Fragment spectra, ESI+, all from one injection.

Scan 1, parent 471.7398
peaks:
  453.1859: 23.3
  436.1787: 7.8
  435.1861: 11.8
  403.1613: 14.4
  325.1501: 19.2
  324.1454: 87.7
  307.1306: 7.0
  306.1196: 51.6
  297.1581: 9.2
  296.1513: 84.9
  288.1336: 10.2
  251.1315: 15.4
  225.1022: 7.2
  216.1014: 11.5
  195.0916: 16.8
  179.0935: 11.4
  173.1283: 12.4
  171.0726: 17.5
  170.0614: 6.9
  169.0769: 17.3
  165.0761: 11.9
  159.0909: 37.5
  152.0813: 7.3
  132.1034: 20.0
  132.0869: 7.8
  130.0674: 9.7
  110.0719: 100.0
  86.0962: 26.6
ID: Low-mass fragments fit 86.0962 C5H12N+. Commonly read as 86.0962 (leucine or isoleucine immonium), though other structures fit. Retention time: 207 s.

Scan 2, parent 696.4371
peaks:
  684.8245: 3.7
  680.4238: 7.4
  680.3905: 6.0
  679.4016: 15.8
  622.0350: 4.4
  561.0515: 3.7
  459.2918: 4.7
  445.0005: 3.8
  427.2148: 4.7
  397.9573: 3.8
  336.1283: 3.7
  310.1877: 4.9  # C13H28NO7+
  265.1606: 5.2  # C19H21O+
  221.1427: 12.9  # C13H19NO2+•
  178.1213: 6.7
  177.1105: 52.6
  175.0957: 11.7
  173.1304: 4.2
  133.0861: 100.0  # C6H13O3+
  117.0878: 5.8
  89.0613: 30.9
ID: [M+NH4]+ of C30H62O16, probably HO-PEG15-OH, OCCOCCOCCOCCOCCOCCOCCOCCOCCOCCOCCOCCOCCOCCOCCO. Class: Organooxygen compounds. Estimated probability 0.74. Retention time: 212 s.
Possible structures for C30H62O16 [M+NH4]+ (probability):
HO-PEG15-OH, OCCOCCOCCOCCOCCOCCOCCOCCOCCOCCOCCOCCOCCOCCOCCO, p=0.74
other, p=0.26

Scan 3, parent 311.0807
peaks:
  311.0822: 10.2  # precursor
  245.1036: 13.3  # C12H13N4O2+
  236.0322: 2.5
  230.0802: 7.6
  218.0233: 8.4  # C6H8N3O4S+
  173.0581: 12.9  # C9H7N3O+•
  157.0794: 7.4
  157.0476: 2.6
  156.0768: 100.0  # C6H10N3O2+
  156.0116: 26.8  # C6H6NO2S+
  155.0688: 5.7
  154.0615: 13.1  # C6H8N3O2+
  141.0530: 6.6
  127.0509: 2.5
  124.0504: 2.2
  110.0602: 2.6
  109.0462: 2.1
  108.0446: 40.3  # C6H6NO+
  92.0495: 7.5  # C6H6N+
ID: [M+H]+ of C12H14N4O4S, probably Sulfadimethoxine, COc1cc(NS(=O)(=O)c2ccc(N)cc2)nc(OC)n1. Class: Benzene and substituted derivatives. Estimated probability 0.78. Retention time: 228 s.
Possible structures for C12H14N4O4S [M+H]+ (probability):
Sulfadimethoxine, COc1cc(NS(=O)(=O)c2ccc(N)cc2)nc(OC)n1, p=0.78
sulphamoprine, COc1cc(OC)nc(NS(=O)(=O)c2ccc(N)cc2)n1, p=0.09
Sulfadoxine, COc1ncnc(NS(=O)(=O)c2ccc(N)cc2)c1OC, p=0.05
other, p=0.08

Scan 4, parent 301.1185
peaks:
  255.1094: 12.7
  242.1021: 13.6
  241.0971: 100.0  # C14H13N2O2+
  240.0886: 33.6  # C14H12N2O2+•
  239.0818: 21.4  # C14H11N2O2+
  229.0989: 12.7  # C13H13N2O2+
  227.1200: 14.0
  227.0803: 13.6
  226.0733: 51.6  # C13H10N2O2+•
  225.1016: 8.1  # C14H13N2O+
  225.0635: 27.8
  214.1112: 9.6
  213.1014: 65.8  # C13H13N2O+
  212.0945: 29.2  # C13H12N2O+•
  211.0880: 19.1  # C13H11N2O+
  210.0934: 7.6
  209.1081: 8.5  # C14H13N2+
  199.1237: 8.0  # C13H15N2+
  199.0868: 13.1  # C12H11N2O+
  198.0792: 45.0  # C12H10N2O+•
  197.0707: 15.6  # C12H9N2O+
  196.0764: 7.7  # C13H10NO+
  185.1070: 8.9  # C12H13N2+
  184.0999: 6.6
  170.0878: 9.9
  168.0769: 11.5
  167.0741: 6.5
  143.0833: 8.0
ID: Likely formula C16H16N2O4 ([M+H]+, ion C16H17N2O4+). Estimated probability 0.76. Retention time: 230 s.

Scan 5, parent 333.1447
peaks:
  291.1333: 9.4  # C15H19N2O4+
  287.1364: 10.4
  283.1073: 15.8  # C16H15N2O3+
  257.1248: 9.7
  255.1125: 22.8  # C15H15N2O2+
  243.1134: 18.9  # C14H15N2O2+
  242.1026: 23.7
  241.0967: 100.0  # C14H13N2O2+
  240.0901: 16.6  # C14H12N2O2+•
  231.1154: 15.4
  227.1194: 14.3  # C14H15N2O+
  227.0857: 11.5
  226.0760: 35.2
  225.0653: 11.3
  215.1158: 20.6
  213.1021: 26.0  # C13H13N2O+
  212.0940: 19.5  # C13H12N2O+•
  198.0825: 9.1
  190.0858: 14.2  # C11H12NO2+
  189.1021: 22.9  # C11H13N2O+
  175.0911: 10.0
  174.0912: 39.6  # C11H12NO+
  163.0903: 10.2
  162.0900: 13.7
  150.0912: 9.0  # C9H12NO+
  148.0754: 9.6  # C9H10NO+
  146.0971: 17.5  # C10H12N+
  136.0753: 21.3  # C8H10NO+
ID: Best ion formula, uncertain: C17H21N2O5+. Estimated probability 0.69. Retention time: 231 s.

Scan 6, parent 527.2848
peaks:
  332.2300: 32.2
  331.2267: 100.0  # C21H31O3+
  314.2209: 12.7
  313.2164: 55.6  # C21H29O2+
  301.2162: 12.0  # C20H29O2+
  297.2209: 12.3  # C21H29O+
  296.2103: 8.0
  295.2047: 41.0
  284.2092: 8.5
  283.2046: 25.0  # C20H27O+
  279.2100: 12.0  # C21H27+
  273.2216: 8.9  # C19H29O+
  271.2040: 60.9
  267.2113: 14.7  # C20H27+
  255.2143: 11.2
  253.1982: 24.0
  213.1240: 8.5
  201.1256: 8.9
  185.1328: 8.8  # C14H17+
  185.0952: 11.6
  171.1185: 12.4
  161.0952: 10.8
  157.1011: 9.8  # C12H13+
  149.1325: 11.5  # C11H17+
  147.1170: 8.6  # C11H15+
  145.1003: 9.1
  141.0190: 9.5  # C6H5O4+
  121.1024: 8.4  # C9H13+
ID: Likely formula C27H42O10 ([M+H]+, ion C27H43O10+). A better scan would help confirm this. Estimated probability 0.73. Retention time: 232 s.

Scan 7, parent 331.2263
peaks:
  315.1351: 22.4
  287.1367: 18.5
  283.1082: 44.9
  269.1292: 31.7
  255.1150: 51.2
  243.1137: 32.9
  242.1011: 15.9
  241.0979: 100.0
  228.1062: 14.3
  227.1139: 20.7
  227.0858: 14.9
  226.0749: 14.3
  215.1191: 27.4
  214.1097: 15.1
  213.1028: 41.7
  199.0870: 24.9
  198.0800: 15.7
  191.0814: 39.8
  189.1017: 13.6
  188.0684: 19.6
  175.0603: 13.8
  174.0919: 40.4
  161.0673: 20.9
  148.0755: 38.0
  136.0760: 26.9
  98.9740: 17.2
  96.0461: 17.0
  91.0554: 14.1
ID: Best ion formula, uncertain: C21H31O3+. A better scan would help confirm this. Some main peaks are unassigned, so the spectrum may be mixed. Retention time: 236 s.

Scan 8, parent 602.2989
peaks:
  562.3102: 12.5
  332.2281: 6.0  # C17H34NO3S+
  331.2282: 12.7  # C21H31O3+
  301.1522: 6.9
  301.1210: 9.4
  295.2051: 5.3  # C21H27O+
  285.1247: 5.1
  284.2157: 5.4
  284.1139: 4.8  # C13H18NO6+
  283.2432: 20.8  # C21H31+
  271.2038: 12.7
  255.1164: 6.9  # C20H15+
  204.0864: 41.4  # C8H14NO5+
  204.0536: 4.9
  187.1487: 5.5  # C14H19+
  187.0812: 6.3
  186.0794: 22.3
  168.0637: 32.6
  145.1073: 4.7
  144.0645: 35.1
  139.0601: 12.8
  138.0554: 100.0  # C7H8NO2+
  133.0986: 8.4
  126.0535: 23.0
  109.1022: 4.9  # C8H13+
  98.0974: 6.1  # C6H12N+
  98.0626: 9.8
  84.0455: 11.4  # C4H6NO+
ID: Best ion formula, uncertain: C29H48NO10S+. Estimated probability 0.61. Retention time: 238 s.

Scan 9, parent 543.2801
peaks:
  349.2364: 6.3  # C21H33O4+
  348.2251: 10.0
  347.2220: 19.5  # C21H31O4+
  332.2303: 25.1
  331.2274: 100.0  # C21H31O3+
  329.2119: 27.1  # C21H29O3+
  317.2123: 6.1  # C20H29O3+
  314.2195: 6.8
  313.2155: 40.8  # C21H29O2+
  311.1971: 14.0
  299.1983: 6.1
  295.2046: 27.6  # C21H27O+
  283.2050: 15.9  # C20H27O+
  277.1937: 6.1
  272.2097: 19.4
  271.2054: 91.2  # C19H27O+
  269.1887: 11.7
  254.2011: 11.6
  253.1952: 34.8  # C19H25+
  243.1705: 6.4
  189.1263: 9.0
  187.1115: 9.0  # C13H15O+
  185.0973: 7.1  # C13H13O+
  175.1113: 10.7  # C12H15O+
  161.0959: 18.1  # C11H13O+
  159.0319: 8.4
  149.1330: 16.1  # C11H17+
  141.0188: 28.3  # C6H5O4+
ID: [M+H]+ of C27H42O11; a weak lead is Cortolone-3-glucuronide, CC12CC(OC3OC(C(=O)O)C(O)C(O)C3O)CCC1CCC1C2C(=O)CC2(C)C1CCC2(O)C(O)CO or something close to it. Class: Steroids and steroid derivatives. Estimated probability 0.51. Retention time: 239 s.
Possible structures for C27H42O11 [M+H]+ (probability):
CC12CCC(OC3OC(C(=O)O)C(O)C(O)C3O)CC1CCC1C2C(=O)CC2(C)C1CCC2(O)C(O)CO, p=0.23
Cortolone-3-glucuronide, CC12CC(OC3OC(C(=O)O)C(O)C(O)C3O)CCC1CCC1C2C(=O)CC2(C)C1CCC2(O)C(O)CO, p=0.13
CC12CCC(O)CC1CCC1C2C(O)CC2(C)C1CCC2(O)C(=O)COC1OC(C(=O)O)C(O)C(O)C1O, p=0.05
other, p=0.59

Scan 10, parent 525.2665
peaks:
  332.2310: 9.5
  331.2272: 41.9  # C21H31O3+
  319.2274: 21.4  # C20H31O3+
  314.2176: 16.2
  313.2156: 72.9  # C21H29O2+
  302.2192: 20.8
  301.2169: 100.0  # C20H29O2+
  296.2079: 12.1
  295.2055: 60.8  # C21H27O+
  285.2198: 10.6
  284.2105: 5.7
  283.2060: 24.0  # C20H27O+
  277.1953: 10.4  # C21H25+
  271.2069: 13.6  # C19H27O+
  267.2104: 10.9  # C20H27+
  265.1936: 5.3
  255.2098: 7.9  # C19H27+
  254.2006: 7.8
  253.1959: 27.7  # C19H25+
  251.1788: 5.9  # C19H23+
  227.1783: 11.9
  213.1278: 5.9  # C15H17O+
  205.1591: 6.1  # C14H21O+
  187.1118: 6.0  # C13H15O+
  185.1326: 5.8  # C14H17+
  185.0952: 6.2
  159.1170: 5.6  # C12H15+
  141.0183: 6.4  # C6H5O4+
ID: Likely formula C27H40O10 ([M+H]+, ion C27H41O10+). Class: Steroids and steroid derivatives. Estimated probability 0.79. Retention time: 242 s.
Possible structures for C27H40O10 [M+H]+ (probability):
CC12CC(=O)C3C(CCC4CC(O)CCC43C)C1CCC2C(=O)COC1OC(C(=O)O)C(O)C(O)C1O, p=0.08
CC12CC(=O)C3C(CCC4CC(OC5OC(C(=O)O)C(O)C(O)C5O)CCC43C)C1CCC2C(=O)CO, p=0.07
CC12CCC(=O)CC1CCC1C2CCC2(C)C1CCC2(O)C(=O)COC1OC(C(=O)O)C(O)C(O)C1O (in silico), p=0.03
other, p=0.82

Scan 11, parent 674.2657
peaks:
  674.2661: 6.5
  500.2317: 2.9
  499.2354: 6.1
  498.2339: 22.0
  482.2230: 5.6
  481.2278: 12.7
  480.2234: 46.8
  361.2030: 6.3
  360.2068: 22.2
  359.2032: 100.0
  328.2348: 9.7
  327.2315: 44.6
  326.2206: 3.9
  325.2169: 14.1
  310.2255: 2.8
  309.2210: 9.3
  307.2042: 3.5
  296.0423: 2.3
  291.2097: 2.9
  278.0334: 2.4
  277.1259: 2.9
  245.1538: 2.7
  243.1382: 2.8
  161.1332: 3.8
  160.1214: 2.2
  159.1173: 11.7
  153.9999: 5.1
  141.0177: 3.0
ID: Neutral losses: C6H8O6 to 498.2339. Low-mass fragments fit 159.1173 C12H15+. Ranked ion formulas (unconfirmed): C43H36N3O5+, score 0.14. Retention time: 243 s.

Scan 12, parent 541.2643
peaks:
  365.2360: 5.7
  348.2232: 20.8
  347.2214: 73.3  # C21H31O4+
  331.2232: 7.4
  330.2138: 16.2
  329.2114: 100.0  # C21H29O3+
  317.2093: 7.4
  312.2016: 11.7
  311.2013: 26.0  # C21H27O2+
  301.2185: 5.7  # C20H29O2+
  299.1980: 16.8
  293.1864: 7.4
  287.1984: 9.1
  283.2070: 7.9  # C20H27O+
  271.2052: 16.6  # C19H27O+
  269.1873: 15.8
  265.1447: 5.7  # C15H21O4+
  253.1960: 10.5  # C19H25+
  251.1841: 5.4
  249.1573: 5.6
  247.1348: 9.1  # C15H19O3+
  243.1765: 14.8  # C17H23O+
  225.1633: 11.4  # C17H21+
  185.0969: 5.8  # C13H13O+
  149.1327: 15.6  # C11H17+
  141.0189: 5.3  # C6H5O4+
  119.0851: 7.5  # C9H11+
  85.0308: 5.3
ID: [M+H]+ of C27H40O11; a weak lead is CC12CCC(OC3OC(C(=O)O)C(O)C(O)C3O)CC1CCC1C2C(=O)CC2(C)C1CCC2(O)C(=O)CO or something close to it. Class: Steroids and steroid derivatives. Estimated probability 0.51. Retention time: 247 s.
Possible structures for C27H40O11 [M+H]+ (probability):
CC12CCC(OC3OC(C(=O)O)C(O)C(O)C3O)CC1CCC1C2C(=O)CC2(C)C1CCC2(O)C(=O)CO, p=0.33
CC12CCC(O)CC1CCC1C2C(=O)CC2(C)C1CCC2(O)C(=O)COC1OC(C(=O)O)C(O)C(O)C1O, p=0.23
other, p=0.44

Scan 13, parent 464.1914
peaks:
  447.2348: 18.8
  289.2208: 12.5
  289.1607: 15.5  # C21H21O+
  288.1609: 87.4  # C17H22NO3+
  272.2085: 5.1
  271.2045: 46.5
  254.1942: 17.2
  253.1950: 100.0  # C19H25+
  238.1725: 7.3
  213.1611: 14.6
  212.1537: 5.3
  211.1459: 11.3
  204.0777: 11.7  # C12H12O3+•
  203.0702: 94.5  # C12H11O3+
  199.1445: 6.2
  197.1319: 12.8  # C15H17+
  185.1276: 7.5
  183.1224: 7.0
  175.0725: 6.4
  171.1194: 13.8
  159.1156: 14.8
  155.0614: 5.1
  141.0193: 10.1  # C6H5O4+
  137.0608: 14.2  # C8H9O2+
  133.0976: 7.6
  131.0822: 5.5
  113.0225: 7.5
  107.0858: 6.2  # C8H11+
ID: Likely formula C23H29NO9 ([M+H]+, ion C23H30NO9+). Class: Organooxygen compounds. Estimated probability 0.88. Retention time: 248 s.
Possible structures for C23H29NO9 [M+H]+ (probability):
COc1cc(C=CC=CC(=O)N2CCCCC2)ccc1OC1OC(C(=O)O)C(O)C(O)C1O (in silico), p=0.20
other, p=0.80

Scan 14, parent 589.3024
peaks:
  589.3028: 5.4  # precursor
  467.2475: 5.0  # C29H31N4O2+
  466.2300: 8.4
  465.2224: 17.1
  464.2154: 21.5
  393.2060: 2.2
  392.1994: 2.4
  345.1713: 3.8
  344.1672: 25.5
  343.1642: 100.0
  343.0967: 3.5
  299.1415: 3.1
  298.1335: 2.6
  297.1248: 4.6  # C17H17N2O3+
  258.1244: 2.4
  201.1259: 2.2
  201.0853: 2.6
  170.0595: 2.9
  159.1180: 2.0
  159.0918: 7.5  # C10H11N2+
  158.1182: 9.6  # C8H16NO2+
  156.0750: 3.5
  116.0688: 2.1
  110.0694: 2.1
ID: [M+H]+ of C33H40N4O6; best candidate, uncertain: C=CC1=C(C)C(CC2=NC(=Cc3[nH]c(CC4NC(=O)C(C)=C4CC)c(C)c3CCC(=O)O)C(CCC(=O)O)=C2C)NC1=O. Class: Tetrapyrroles and derivatives. Estimated probability 0.56. Retention time: 253 s.
Possible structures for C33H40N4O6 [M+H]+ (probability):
C=CC1=C(C)C(CC2=NC(=Cc3[nH]c(CC4NC(=O)C(C)=C4CC)c(C)c3CCC(=O)O)C(CCC(=O)O)=C2C)NC1=O, p=0.56
other, p=0.44

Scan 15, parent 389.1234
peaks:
  186.1000: 14.7
  185.0964: 100.0  # C13H13O+
  170.0724: 12.5  # C12H10O+•
  155.0869: 2.6
  154.0771: 4.5
  153.0697: 3.9
ID: Best ion formula, uncertain: C20H21O8+. Estimated probability 0.76. Retention time: 253 s.

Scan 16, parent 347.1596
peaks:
  269.1318: 20.5
  260.1312: 11.2
  257.1122: 6.7  # C11H17N2O5+
  255.1118: 12.5  # C15H15N2O2+
  242.1019: 10.4  # C11H16NO5+
  241.1278: 9.6
  241.0949: 14.0  # C11H15NO5+•
  231.1112: 7.2
  226.1128: 7.0
  216.1273: 16.2  # C13H16N2O+•
  215.1168: 100.0
  191.1242: 6.8
  191.0821: 17.8  # C10H11N2O2+
  189.1002: 9.1
  188.1001: 12.6
  187.1220: 31.0
  174.0925: 12.1  # C11H12NO+
  173.0776: 12.8
  162.0926: 13.4  # C10H12NO+
  161.1334: 7.6  # C12H17+
  159.1165: 7.5  # C12H15+
  149.1243: 8.1
  148.0775: 9.9
  146.0962: 9.7  # C10H12N+
  119.0842: 8.3
  115.0431: 7.4
  98.9748: 7.6
  96.0447: 8.6  # C5H6NO+
ID: Best ion formula, uncertain: C18H23N2O5+. A better scan would help confirm this. Estimated probability 0.70. Retention time: 256 s.

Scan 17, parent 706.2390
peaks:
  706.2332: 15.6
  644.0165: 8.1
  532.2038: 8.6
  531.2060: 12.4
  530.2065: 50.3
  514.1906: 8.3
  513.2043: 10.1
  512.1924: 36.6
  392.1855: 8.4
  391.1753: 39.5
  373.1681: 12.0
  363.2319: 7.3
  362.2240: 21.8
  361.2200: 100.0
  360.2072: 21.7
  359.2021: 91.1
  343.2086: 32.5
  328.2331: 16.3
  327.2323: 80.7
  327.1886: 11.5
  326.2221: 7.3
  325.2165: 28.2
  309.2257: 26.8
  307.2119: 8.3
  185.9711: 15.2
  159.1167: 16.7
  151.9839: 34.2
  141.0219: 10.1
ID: Neutral losses: C6H8O6 to 530.2065. Low-mass fragments fit 159.1167 C12H15+. Retention time: 264 s.

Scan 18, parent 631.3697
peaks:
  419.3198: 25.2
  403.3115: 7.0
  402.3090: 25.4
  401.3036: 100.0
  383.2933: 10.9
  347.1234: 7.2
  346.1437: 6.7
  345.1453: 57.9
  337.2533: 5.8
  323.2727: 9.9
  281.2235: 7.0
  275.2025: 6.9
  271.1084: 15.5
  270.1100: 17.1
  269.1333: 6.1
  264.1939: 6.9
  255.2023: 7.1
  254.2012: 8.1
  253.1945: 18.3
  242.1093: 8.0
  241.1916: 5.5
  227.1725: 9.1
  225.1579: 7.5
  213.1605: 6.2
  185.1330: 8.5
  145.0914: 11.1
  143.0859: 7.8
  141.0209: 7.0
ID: Ion formula C32H55O12+; adduct and structure open. A better scan would help confirm this. Retention time: 265 s.

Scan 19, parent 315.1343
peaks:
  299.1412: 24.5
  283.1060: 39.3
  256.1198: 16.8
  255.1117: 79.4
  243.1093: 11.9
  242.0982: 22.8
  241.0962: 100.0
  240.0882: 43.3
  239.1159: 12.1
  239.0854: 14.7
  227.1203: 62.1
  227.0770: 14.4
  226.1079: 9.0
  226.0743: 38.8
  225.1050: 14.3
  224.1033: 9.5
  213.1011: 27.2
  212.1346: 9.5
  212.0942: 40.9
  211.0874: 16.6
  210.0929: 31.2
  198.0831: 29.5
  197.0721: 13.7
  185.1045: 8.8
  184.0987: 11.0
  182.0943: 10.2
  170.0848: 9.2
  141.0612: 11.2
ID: Best ion formula, uncertain: C17H19N2O4+. A better scan would help confirm this. Retention time: 265 s.

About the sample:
Source: Homo sapiens
Acquired on: maXis
Material: plasma
Project: S aureus infection biomarkers
Keywords: GNPS, Metabolomics, plasma, human
